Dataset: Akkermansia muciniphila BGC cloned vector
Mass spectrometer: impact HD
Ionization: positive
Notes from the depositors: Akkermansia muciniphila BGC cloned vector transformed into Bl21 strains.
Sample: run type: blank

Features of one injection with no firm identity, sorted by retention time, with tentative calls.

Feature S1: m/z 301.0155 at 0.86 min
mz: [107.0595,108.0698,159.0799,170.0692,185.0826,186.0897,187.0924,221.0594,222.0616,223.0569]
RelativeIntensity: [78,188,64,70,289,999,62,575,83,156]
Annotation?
Losses from the precursor: SO3 to 221.0594. Tentative formulas, best first: C10H10ClN4O3S+, score 0.09. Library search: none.

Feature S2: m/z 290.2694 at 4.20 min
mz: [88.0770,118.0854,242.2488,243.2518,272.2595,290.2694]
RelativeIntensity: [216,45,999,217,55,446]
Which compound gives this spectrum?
Ion formula probably C16H36NO3+.
Assigned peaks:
  242.2488 C15H32NO+ (CH4O2 lost)
  272.2595 C16H34NO2+ (H2O lost)
  290.2694 precursor
Possible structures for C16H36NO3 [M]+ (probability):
  0.43 dodecyl-hydroxy-bis(2-hydroxyethyl)azanium, CCCCCCCCCCCC[N+](O)(CCO)CCO
  0.57 other

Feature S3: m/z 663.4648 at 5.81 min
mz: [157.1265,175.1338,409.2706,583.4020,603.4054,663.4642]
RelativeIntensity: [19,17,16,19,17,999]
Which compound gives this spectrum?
Ion formula probably C33H68NaO11+. Another ion of the same compound would help confirm this.

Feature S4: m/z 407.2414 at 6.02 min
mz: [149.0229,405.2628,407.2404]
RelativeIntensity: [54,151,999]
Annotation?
The ion is C21H36NaO6+. Another ion of the same compound would help confirm this.

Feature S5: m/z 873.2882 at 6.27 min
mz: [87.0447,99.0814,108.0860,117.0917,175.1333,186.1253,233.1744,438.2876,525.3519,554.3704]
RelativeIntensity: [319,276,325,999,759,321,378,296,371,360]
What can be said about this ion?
Fragments with one fitting formula: 117.0917 C6H13O2+, 99.0814 C6H11O+, 87.0447 C4H7O2+. No formula scored well. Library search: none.

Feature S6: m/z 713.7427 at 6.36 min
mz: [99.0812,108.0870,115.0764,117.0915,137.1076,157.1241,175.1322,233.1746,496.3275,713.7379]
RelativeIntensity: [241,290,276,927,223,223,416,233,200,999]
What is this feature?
Fragments with one fitting formula: 137.1076 C8H13N2+, 117.0915 C6H13O2+, 115.0764 C6H11O2+, 99.0812 C6H11O+. No formula scored well. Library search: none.

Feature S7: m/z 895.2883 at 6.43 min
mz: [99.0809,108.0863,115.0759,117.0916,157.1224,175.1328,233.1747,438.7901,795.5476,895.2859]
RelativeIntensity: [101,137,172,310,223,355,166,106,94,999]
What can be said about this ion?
Fragments with one fitting formula: 117.0916 C6H13O2+, 115.0759 C6H11O2+, 99.0809 C6H11O+. No formula scored well. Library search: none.

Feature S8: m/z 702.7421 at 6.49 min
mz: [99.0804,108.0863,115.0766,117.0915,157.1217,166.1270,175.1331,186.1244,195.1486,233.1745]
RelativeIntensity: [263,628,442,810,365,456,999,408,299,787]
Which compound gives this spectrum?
Fragments with one fitting formula: 117.0915 C6H13O2+, 115.0766 C6H11O2+. No formula scored well. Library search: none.

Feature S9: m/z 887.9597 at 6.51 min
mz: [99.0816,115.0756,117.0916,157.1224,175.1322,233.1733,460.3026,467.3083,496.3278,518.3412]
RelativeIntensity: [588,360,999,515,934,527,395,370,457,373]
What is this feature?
Fragments with one fitting formula: 117.0916 C6H13O2+, 99.0816 C6H11O+. No formula scored well. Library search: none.

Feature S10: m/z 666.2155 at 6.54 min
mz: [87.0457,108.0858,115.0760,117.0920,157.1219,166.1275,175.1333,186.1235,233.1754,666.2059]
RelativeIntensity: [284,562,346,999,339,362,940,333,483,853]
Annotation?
Fragments with one fitting formula: 117.0920 C6H13O2+, 115.0760 C6H11O2+. No formula scored well. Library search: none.

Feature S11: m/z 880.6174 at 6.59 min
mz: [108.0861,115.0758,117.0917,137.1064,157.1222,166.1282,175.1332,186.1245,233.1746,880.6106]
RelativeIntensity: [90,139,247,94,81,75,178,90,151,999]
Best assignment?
Fragments with one fitting formula: 117.0917 C6H13O2+, 115.0758 C6H11O2+. No formula scored well. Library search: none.

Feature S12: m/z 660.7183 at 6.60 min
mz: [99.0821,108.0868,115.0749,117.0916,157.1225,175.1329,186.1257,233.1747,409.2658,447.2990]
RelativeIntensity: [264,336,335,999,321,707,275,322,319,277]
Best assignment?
Fragments with one fitting formula: 117.0916 C6H13O2+. No formula scored well. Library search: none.

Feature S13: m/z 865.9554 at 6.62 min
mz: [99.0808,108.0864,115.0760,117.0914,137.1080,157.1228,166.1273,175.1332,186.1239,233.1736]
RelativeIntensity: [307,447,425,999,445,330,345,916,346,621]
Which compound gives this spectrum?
Fragments with one fitting formula: 137.1080 C8H13N2+, 117.0914 C6H13O2+, 115.0760 C6H11O2+, 99.0808 C6H11O+. No formula scored well. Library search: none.

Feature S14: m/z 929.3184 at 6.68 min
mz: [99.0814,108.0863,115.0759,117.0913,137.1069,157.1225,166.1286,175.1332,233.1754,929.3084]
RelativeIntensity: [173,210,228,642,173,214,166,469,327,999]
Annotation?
Fragments with one fitting formula: 115.0759 C6H11O2+, 99.0814 C6H11O+. No formula scored well. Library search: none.

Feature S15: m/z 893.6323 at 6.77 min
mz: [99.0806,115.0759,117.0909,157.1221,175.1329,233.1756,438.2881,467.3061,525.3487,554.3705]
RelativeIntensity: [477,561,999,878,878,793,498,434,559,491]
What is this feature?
Fragments with one fitting formula: 115.0759 C6H11O2+. No formula scored well. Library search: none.
